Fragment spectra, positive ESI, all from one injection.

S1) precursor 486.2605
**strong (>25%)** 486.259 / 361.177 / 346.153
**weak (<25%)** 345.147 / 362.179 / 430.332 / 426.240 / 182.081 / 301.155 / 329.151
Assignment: Likely formula C26H35N3O6 ([M+H]+, ion C26H36N3O6+). Retention 4.7 min.
Assigned peaks: 486.259 = C26H36N3O6+ precursor | 426.240 = C24H32N3O4+ (C2H4O2 lost) | 361.177 = C19H25N2O5+ | 345.147 = C18H21N2O5+ | 329.151 = C18H21N2O4+ | 301.155 = C17H21N2O3+ | 182.081 = C9H12NO3+

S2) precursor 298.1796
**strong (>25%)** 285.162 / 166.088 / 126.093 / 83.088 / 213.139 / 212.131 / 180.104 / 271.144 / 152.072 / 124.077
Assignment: Low-mass fragments fit 83.088 C6H11+. No formula scored well. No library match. Retention 4.1 min.

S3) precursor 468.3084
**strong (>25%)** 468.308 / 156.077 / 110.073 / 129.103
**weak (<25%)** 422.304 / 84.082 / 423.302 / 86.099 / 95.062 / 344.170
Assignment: Likely formula C24H41N3O6 ([M+H]+, ion C24H42N3O6+). This scan alone may not settle the call. Retention 4.1 min.
Assigned peaks: 468.308 = C24H42N3O6+ precursor | 422.304 = C23H40N3O4+ (CH2O2 lost) | 156.077 = C6H10N3O2+ | 129.103 = C6H13N2O+ | 95.062 = C5H7N2+ | 84.082 = C5H10N+

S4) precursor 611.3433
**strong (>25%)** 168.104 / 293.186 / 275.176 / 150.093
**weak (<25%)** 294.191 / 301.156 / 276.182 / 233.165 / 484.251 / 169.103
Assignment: Likely formula C33H46N4O7 ([M+H]+, ion C33H47N4O7+). Class: Tetrapyrroles and derivatives. Retention 4.8 min.
Assigned peaks: 301.156 = C17H21N2O3+ | 233.165 = C14H21N2O+ | 169.103 = C13H13+ | 168.104 = C9H14NO2+ | 150.093 = C9H12NO+

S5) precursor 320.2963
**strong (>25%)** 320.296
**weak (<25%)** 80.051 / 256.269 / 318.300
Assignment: Composition C21H38NO+; not identified further. Class: Pyridines and derivatives. This scan alone may not settle the call. Retention 5.2 min.
Assigned peaks: 320.296 = C21H38NO+ precursor | 80.051 = C5H6N+

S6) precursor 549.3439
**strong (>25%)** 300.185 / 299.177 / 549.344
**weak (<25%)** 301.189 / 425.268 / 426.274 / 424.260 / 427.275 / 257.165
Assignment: Likely formula C32H44N4O4 ([M+H]+, ion C32H45N4O4+). Class: Tetrapyrroles and derivatives. This scan alone may not settle the call. Retention 4.6 min.
Assigned peaks: 549.344 = C32H45N4O4+ precursor | 425.268 = C27H37O4+ | 424.260 = C25H34N3O3+ | 299.177 = C18H23N2O2+

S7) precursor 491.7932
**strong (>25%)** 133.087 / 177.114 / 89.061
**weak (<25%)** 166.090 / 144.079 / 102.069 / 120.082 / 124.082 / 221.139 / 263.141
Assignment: Low-mass fragments fit 120.082 C8H10N+, 89.061 C4H9O2+. Commonly read as 120.082 (phenylalanine immonium), 89.061 (polyethylene glycol unit), though other structures fit. No formula scored well. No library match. Retention 3.9 min.

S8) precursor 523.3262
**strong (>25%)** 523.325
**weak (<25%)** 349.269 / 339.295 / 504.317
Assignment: Composition C27H48NaO8+; not identified further. This ion alone may not settle the call. Retention 6.4 min.

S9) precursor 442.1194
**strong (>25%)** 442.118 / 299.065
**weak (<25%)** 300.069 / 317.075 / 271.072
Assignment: [M+Na]+ of C20H19F2N3O5, probably Dolutegravir, CC1CCOC2Cn3cc(C(=O)NCc4ccc(F)cc4F)c(=O)c(O)c3C(=O)N12. Class: Pyridines and derivatives. Retention 4.6 min.
Candidates for C20H19F2N3O5 [M+Na]+, with the chance of each: Dolutegravir, CC1CCOC2Cn3cc(C(=O)NCc4ccc(F)cc4F)c(=O)c(O)c3C(=O)N12, p=87% | not listed, p=13%

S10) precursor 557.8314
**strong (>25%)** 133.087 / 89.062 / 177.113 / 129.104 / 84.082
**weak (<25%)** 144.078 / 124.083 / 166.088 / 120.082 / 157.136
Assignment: Low-mass fragments fit 120.082 C8H10N+, 89.062 C4H9O2+, 84.082 C5H10N+. Commonly read as 120.082 (phenylalanine immonium), 89.062 (polyethylene glycol unit), 84.082 (lysine or pipecolate immonium), though other structures fit. No formula scored well. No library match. Retention 4.1 min.

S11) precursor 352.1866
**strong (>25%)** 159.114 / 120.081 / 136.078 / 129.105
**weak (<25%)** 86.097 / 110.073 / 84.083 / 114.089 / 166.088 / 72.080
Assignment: Tentatively Val-Ser-Phe, CC(C)C(N)C(=O)NC(CO)C(=O)NC(Cc1ccccc1)C(=O)O or a related isomer (C17H25N3O5, [M+H]+). Retention 2.8 min.
Assigned peaks: 166.088 = C9H12NO2+ | 159.114 = C7H15N2O2+ | 136.078 = C8H10NO+ | 120.081 = C8H10N+ | 110.073 = C5H8N3+ | 86.097 = C5H12N+ | 84.083 = C5H10N+ | 72.080 = C4H10N+

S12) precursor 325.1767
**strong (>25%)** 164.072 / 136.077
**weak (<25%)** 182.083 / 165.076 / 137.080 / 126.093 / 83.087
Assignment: Ion formula probably C16H25N2O5+. This ion alone may not settle the call. Retention 3.4 min.
Assigned peaks: 182.083 = C9H12NO3+ | 164.072 = C9H10NO2+ | 136.077 = C8H10NO+

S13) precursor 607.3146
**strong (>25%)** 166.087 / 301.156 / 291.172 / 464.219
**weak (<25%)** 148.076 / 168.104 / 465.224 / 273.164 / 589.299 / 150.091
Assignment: Likely formula C33H42N4O7 ([M+H]+, ion C33H43N4O7+). Class: Tetrapyrroles and derivatives. Retention 4.7 min.
Assigned peaks: 465.224 = C30H29N2O3+ | 464.219 = C26H30N3O5+ | 291.172 = C16H23N2O3+ | 168.104 = C9H14NO2+ | 166.087 = C9H12NO2+ | 148.076 = C9H10NO+

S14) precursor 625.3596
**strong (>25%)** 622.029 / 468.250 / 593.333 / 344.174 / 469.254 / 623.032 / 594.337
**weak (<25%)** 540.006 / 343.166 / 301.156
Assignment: Likely formula C34H48N4O7 ([M+H]+, ion C34H49N4O7+). Class: Tetrapyrroles and derivatives. Retention 4.1 min.
Assigned peaks: 593.333 = C33H45N4O6+ (CH4O lost) | 468.250 = C26H34N3O5+ | 344.174 = C16H26NO7+ | 301.156 = C17H21N2O3+

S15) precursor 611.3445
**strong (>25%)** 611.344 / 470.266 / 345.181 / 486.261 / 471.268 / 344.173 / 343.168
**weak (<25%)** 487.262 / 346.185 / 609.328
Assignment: Ion formula probably C33H47N4O7+. Retention 3.8 min.
Assigned peaks: 611.344 = C33H47N4O7+ precursor | 486.261 = C26H36N3O6+ | 470.266 = C26H36N3O5+ | 344.173 = C16H26NO7+ | 343.168 = C19H23N2O4+

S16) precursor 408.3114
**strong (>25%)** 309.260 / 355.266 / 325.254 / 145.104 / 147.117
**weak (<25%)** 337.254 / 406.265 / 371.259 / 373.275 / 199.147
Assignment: Likely 12-Ketolithocholic acid, CC(CCC(=O)O)C1CCC2C3CCC4CC(O)CCC4(C)C3CC(=O)C12C or a close isomer (C24H38O4, [M+NH4]+). Class: Steroids and steroid derivatives. Retention 5.7 min.
Candidates for C24H38O4 [M+NH4]+, with the chance of each: 12-Ketolithocholic acid, CC(CCC(=O)O)C1CCC2C3CCC4CC(O)CCC4(C)C3CC(=O)C12C, p=39% | 7alpha-hydroxy-3-oxo-5beta-cholan-24-oate, CC(CCC(=O)O)C1CCC2C3C(O)CC4CC(=O)CCC4(C)C3CCC12C, p=8% | 7beta-Hydroxy-12-oxo-5beta-cholan-24-oic Acid, CC(CCC(=O)O)C1CCC2C3C(O)CC4CCCCC4(C)C3CC(=O)C12C, p=5% | CC(CCC(=O)O)C1CCC2C3CC(=O)C4CC(O)CCC4(C)C3CCC12C, p=3% | not listed, p=45%
Assigned peaks: 373.275 = C24H37O3+ (H2O + NH3 lost) | 355.266 = C24H35O2+ (2 H2O + NH3 lost) | 337.254 = C24H33O+ (H9NO3 lost) | 325.254 = C23H33O+ (CH9NO3 lost) | 309.260 = C23H33+ (CH9NO4 lost) | 147.117 = C11H15+ | 145.104 = C11H13+

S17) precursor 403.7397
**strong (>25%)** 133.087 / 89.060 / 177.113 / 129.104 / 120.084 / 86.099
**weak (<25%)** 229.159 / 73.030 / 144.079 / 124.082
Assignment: Low-mass fragments fit 89.060 C4H9O2+, 73.030 C3H5O2+. Commonly read as 89.060 (polyethylene glycol unit), though other structures fit. No formula scored well. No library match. Retention 3.7 min.

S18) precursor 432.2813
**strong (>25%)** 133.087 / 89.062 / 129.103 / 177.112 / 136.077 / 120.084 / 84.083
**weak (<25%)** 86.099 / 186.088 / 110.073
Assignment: Composition C18H42NO10+; not identified further. Class: Organooxygen compounds. This scan alone may not settle the call. Retention 3.0 min.
Assigned peaks: 177.112 = C8H17O4+ | 133.087 = C6H13O3+ | 89.062 = C4H9O2+

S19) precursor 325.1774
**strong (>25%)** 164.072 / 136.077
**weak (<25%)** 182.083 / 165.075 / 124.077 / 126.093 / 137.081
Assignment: Ion formula probably C16H25N2O5+. This spectrum alone may not be enough to confirm it. Retention 3.2 min.
Assigned peaks: 182.083 = C9H12NO3+ | 164.072 = C9H10NO2+ | 136.077 = C8H10NO+ | 126.093 = C7H12NO+ | 124.077 = C7H10NO+

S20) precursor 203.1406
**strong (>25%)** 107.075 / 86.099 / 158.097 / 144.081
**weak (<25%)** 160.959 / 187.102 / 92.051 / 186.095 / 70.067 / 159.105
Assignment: Ion formula probably C9H19N2O3+. This scan alone may not settle the call. Retention 0.4 min.
Assigned peaks: 92.051 = C6H6N+ | 86.099 = C5H12N+ | 70.067 = C4H8N+

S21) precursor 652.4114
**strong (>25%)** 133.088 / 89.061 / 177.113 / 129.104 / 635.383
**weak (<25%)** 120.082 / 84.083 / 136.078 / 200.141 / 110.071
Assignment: [M+NH4]+ of C28H58O15, probably HO-PEG14-OH, OCCOCCOCCOCCOCCOCCOCCOCCOCCOCCOCCOCCOCCOCCO. Class: Organooxygen compounds. Retention 3.5 min.
Candidates for C28H58O15 [M+NH4]+, with the chance of each: HO-PEG14-OH, OCCOCCOCCOCCOCCOCCOCCOCCOCCOCCOCCOCCOCCOCCO, p=81% | not listed, p=19%
Assigned peaks: 177.113 = C8H17O4+ from *CCOCCOCCOCCO | 133.088 = C6H13O3+ from *CCOCCOCCO | 89.061 = C4H9O2+ from *CCOCCO

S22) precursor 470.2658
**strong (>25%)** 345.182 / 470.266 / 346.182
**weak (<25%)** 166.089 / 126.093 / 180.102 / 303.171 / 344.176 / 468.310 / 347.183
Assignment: Ranked ion formulas (unconfirmed): C26H36N3O5+, score 0.22. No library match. Retention 4.0 min.

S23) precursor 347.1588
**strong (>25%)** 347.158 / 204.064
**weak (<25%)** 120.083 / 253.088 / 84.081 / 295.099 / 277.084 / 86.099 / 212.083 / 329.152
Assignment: Low-mass fragments fit 84.081 C5H10N+. Commonly read as 84.081 (lysine or pipecolate immonium), though other structures fit. Ranked ion formulas (unconfirmed): C16H24N2NaO5+, score 0.13. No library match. Retention 3.5 min.

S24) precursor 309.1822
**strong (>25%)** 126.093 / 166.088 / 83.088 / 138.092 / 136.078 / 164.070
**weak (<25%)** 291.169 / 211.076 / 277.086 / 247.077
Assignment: No formula scored well. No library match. Retention 3.4 min.

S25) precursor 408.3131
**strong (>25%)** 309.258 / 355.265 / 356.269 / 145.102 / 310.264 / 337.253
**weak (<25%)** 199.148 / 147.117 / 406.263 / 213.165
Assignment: [M+NH4]+ of C24H38O4; best candidate, uncertain: 12-Ketolithocholic acid, CC(CCC(=O)O)C1CCC2C3CCC4CC(O)CCC4(C)C3CC(=O)C12C. Class: Steroids and steroid derivatives. Retention 5.6 min.
Candidates for C24H38O4 [M+NH4]+, with the chance of each: 12-Ketolithocholic acid, CC(CCC(=O)O)C1CCC2C3CCC4CC(O)CCC4(C)C3CC(=O)C12C, p=56% | 7beta-Hydroxy-12-oxo-5beta-cholan-24-oic Acid, CC(CCC(=O)O)C1CCC2C3C(O)CC4CCCCC4(C)C3CC(=O)C12C, p=7% | 3a,7k-chenodeoxy-cholic-acid, CC(CCC(=O)O)C1CCC2C3C(=O)CC4CC(O)CCC4(C)C3CCC12C, p=6% | not listed, p=31%
Assigned peaks: 355.265 = C24H35O2+ (2 H2O + NH3 lost) | 337.253 = C24H33O+ (H9NO3 lost) | 309.258 = C23H33+ (CH9NO4 lost) | 213.165 = C16H21+ | 199.148 = C15H19+ | 147.117 = C11H15+ | 145.102 = C11H13+

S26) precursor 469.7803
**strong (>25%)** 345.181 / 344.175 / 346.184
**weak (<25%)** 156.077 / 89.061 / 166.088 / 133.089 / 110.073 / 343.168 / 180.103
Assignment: Low-mass fragments fit 89.061 C4H9O2+. Commonly read as 89.061 (polyethylene glycol unit), though other structures fit. No formula scored well. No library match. Retention 3.9 min.

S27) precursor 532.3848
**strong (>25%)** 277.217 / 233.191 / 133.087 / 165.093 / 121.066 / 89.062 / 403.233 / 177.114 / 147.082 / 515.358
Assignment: [M+NH4]+ of C28H50O8, probably CC(C)(C)CC(C)(C)c1ccc(OCCOCCOCCOCCOCCOCCOCCO)cc1. Class: Benzene and substituted derivatives. Retention 6.6 min.
Candidates for C28H50O8 [M+NH4]+, with the chance of each: CC(C)(C)CC(C)(C)c1ccc(OCCOCCOCCOCCOCCOCCOCCO)cc1, p=76% | not listed, p=24%
Assigned peaks: 515.358 = C28H51O8+ (NH3 lost) | 403.233 = C20H35O8+ from *c1ccc(OCCOCCOCCOCCOCCOCCOCCO)cc1 | 277.217 = C18H29O2+ from *CCOCCOc1ccc(C(C)(C)CC(C)(C)C)cc1 | 233.191 = C16H25O+ from *CCOc1ccc(C(C)(C)CC(C)(C)C)cc1 | 165.093 = C10H13O2+ | 147.082 = C10H11O+ | 121.066 = C8H9O+

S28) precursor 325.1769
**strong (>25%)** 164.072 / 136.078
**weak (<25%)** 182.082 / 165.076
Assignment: Ion formula probably C16H25N2O5+. This ion alone may not settle the call. Retention 3.5 min.
Assigned peaks: 182.082 = C9H12NO3+ | 164.072 = C9H10NO2+ | 136.078 = C8H10NO+

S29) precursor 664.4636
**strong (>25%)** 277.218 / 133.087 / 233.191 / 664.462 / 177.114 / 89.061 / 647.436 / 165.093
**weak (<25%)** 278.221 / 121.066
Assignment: [M+NH4]+ of C34H62O11; best candidate, uncertain: Oxtoxynol-10, CC(C)(C)CC(C)(C)c1ccc(OCCOCCOCCOCCOCCOCCOCCOCCOCCOCCO)cc1. Class: Benzene and substituted derivatives. Retention 6.6 min.
Candidates for C34H62O11 [M+NH4]+, with the chance of each: Oxtoxynol-10, CC(C)(C)CC(C)(C)c1ccc(OCCOCCOCCOCCOCCOCCOCCOCCOCCOCCO)cc1, p=58% | CCCCCCCCc1ccc(OCCOCCOCCOCCOCCOCCOCCOCCOCCOCCO)cc1, p=10% | CCCCCC(C)(C)c1ccc(OCCOCCOCCOCCOCCOCCOCCOCCOCCOCCO)cc1, p=4% | not listed, p=28%
Assigned peaks: 664.462 = C34H66NO11+ precursor | 647.436 = C34H63O11+ (NH3 lost) | 277.218 = C18H29O2+ | 233.191 = C16H25O+ | 177.114 = C8H17O4+ | 165.093 = C10H13O2+ | 133.087 = C6H13O3+ | 121.066 = C8H9O+ | 89.061 = C4H9O2+

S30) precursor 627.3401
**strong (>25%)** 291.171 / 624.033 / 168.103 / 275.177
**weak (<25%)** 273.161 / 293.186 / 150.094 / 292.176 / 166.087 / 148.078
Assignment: Likely formula C33H46N4O8 ([M+H]+, ion C33H47N4O8+). Class: Tetrapyrroles and derivatives. This scan alone may not settle the call. Retention 4.4 min.
Assigned peaks: 291.171 = C16H23N2O3+ | 275.177 = C16H23N2O2+ | 273.161 = C16H21N2O2+ | 168.103 = C9H14NO2+ | 166.087 = C9H12NO2+ | 150.094 = C9H12NO+ | 148.078 = C9H10NO+

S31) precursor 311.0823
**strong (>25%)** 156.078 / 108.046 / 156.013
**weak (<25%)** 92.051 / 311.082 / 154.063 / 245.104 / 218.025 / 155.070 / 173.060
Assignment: [M+H]+ of C12H14N4O4S, probably Sulfadimethoxine, COc1cc(NS(=O)(=O)c2ccc(N)cc2)nc(OC)n1. Class: Benzene and substituted derivatives. Retention 3.9 min.
Candidates for C12H14N4O4S [M+H]+, with the chance of each: Sulfadimethoxine, COc1cc(NS(=O)(=O)c2ccc(N)cc2)nc(OC)n1, p=79% | sulphamoprine, COc1cc(OC)nc(NS(=O)(=O)c2ccc(N)cc2)n1, p=9% | Sulfadoxine, COc1ncnc(NS(=O)(=O)c2ccc(N)cc2)c1OC, p=5% | not listed, p=7%
Assigned peaks: 311.082 = C12H15N4O4S+ precursor | 245.104 = C12H13N4O2+ (H2O2S lost) | 218.025 = C6H8N3O4S+ from *S(=O)(=O)Nc1cc(OC)nc(OC)n1 | 156.078 = C6H10N3O2+ from *Nc1cc(OC)nc(OC)n1 | 156.013 = C6H6NO2S+ from *S(=O)(=O)c1ccc(N)cc1 | 154.063 = C6H8N3O2+ from *Nc1cc(OC)nc(OC)n1 | 108.046 = C6H6NO+ | 92.051 = C6H6N+ from *c1ccc(N)cc1

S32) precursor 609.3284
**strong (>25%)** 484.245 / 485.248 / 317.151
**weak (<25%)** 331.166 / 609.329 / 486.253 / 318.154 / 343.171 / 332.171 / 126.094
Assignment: Likely formula C33H44N4O7 ([M+H]+, ion C33H45N4O7+). Class: Tetrapyrroles and derivatives. This scan alone may not settle the call. Retention 4.9 min.
Assigned peaks: 609.329 = C33H45N4O7+ precursor | 484.245 = C26H34N3O6+ | 317.151 = C17H21N2O4+

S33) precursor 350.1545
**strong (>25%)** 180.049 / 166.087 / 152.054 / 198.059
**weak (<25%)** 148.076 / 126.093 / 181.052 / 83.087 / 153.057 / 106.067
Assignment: Low-mass fragments fit 83.087 C6H11+. Ranked ion formulas (unconfirmed): C17H24N3O3S+, score 0.47. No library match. Retention 4.4 min.

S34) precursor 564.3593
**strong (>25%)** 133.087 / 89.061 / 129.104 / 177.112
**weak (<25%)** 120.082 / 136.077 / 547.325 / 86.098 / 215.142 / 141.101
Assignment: [M+NH4]+ of C24H50O13, probably dodecaethylene glycol, OCCOCCOCCOCCOCCOCCOCCOCCOCCOCCOCCOCCO. Class: Organooxygen compounds. Retention 3.3 min.
Candidates for C24H50O13 [M+NH4]+, with the chance of each: dodecaethylene glycol, OCCOCCOCCOCCOCCOCCOCCOCCOCCOCCOCCOCCO, p=81% | not listed, p=19%
Assigned peaks: 177.112 = C8H17O4+ from *CCOCCOCCOCCO | 133.087 = C6H13O3+ from *CCOCCOCCO | 89.061 = C4H9O2+ from *CCOCCO

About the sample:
Organism or sample type: Homo sapiens
Acquired on: maXis
Preparation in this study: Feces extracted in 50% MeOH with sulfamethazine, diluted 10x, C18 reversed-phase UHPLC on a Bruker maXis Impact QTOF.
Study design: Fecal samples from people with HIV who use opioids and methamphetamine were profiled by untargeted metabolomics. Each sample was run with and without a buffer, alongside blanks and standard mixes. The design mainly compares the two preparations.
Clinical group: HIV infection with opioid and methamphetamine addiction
Material: feces
Extract: 50% methanol
Method: C18 RP-UHPLC, Bruker maXis Impact
Treatment: with buffer
Study: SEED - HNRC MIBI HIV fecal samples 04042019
Keywords: CMI, SEED, HIV, fecal, Human
Accession: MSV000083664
